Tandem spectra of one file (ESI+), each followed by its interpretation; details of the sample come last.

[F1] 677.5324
57.0704:76[C4H9+] 67.0545:29[C5H7+] 69.0701:31[C5H9+] 71.0495:28[C4H7O+] 71.0858:78[C5H11+] 81.0700:56[C6H9+] 83.0857:29[C6H11+] 85.1012:43[C6H13+] 95.0856:77[C7H11+] 109.1012:42[C8H13+] 155.0679:56[C6H12NaO3+] 383.3158:33[C23H43O4+] 545.4540:37[C33H62NaO4+] 677.5338:100[C39H74NaO7+ (precursor)]
Interpretation: Ion formula probably C39H74NaO7+. Elutes at 11.3 min.

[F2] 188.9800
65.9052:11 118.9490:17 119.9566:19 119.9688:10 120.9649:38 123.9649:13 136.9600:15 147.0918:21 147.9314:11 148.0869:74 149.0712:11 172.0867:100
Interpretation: No confident match or formula. Elutes at 11.3 min.

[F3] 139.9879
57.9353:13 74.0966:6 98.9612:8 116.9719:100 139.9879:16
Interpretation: Reads as nickel adduct ion (NiC4H6N2+). (p = 0.60). Elutes at 11.3 min.

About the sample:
Sample origin: Escherichia coli
Acquired on: Q Exactive
Preparation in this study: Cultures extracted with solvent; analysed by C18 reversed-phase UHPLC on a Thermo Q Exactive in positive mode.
Method: C18 RP-UHPLC positive, Q Exactive
Study: cheese cultures - Jan 2018
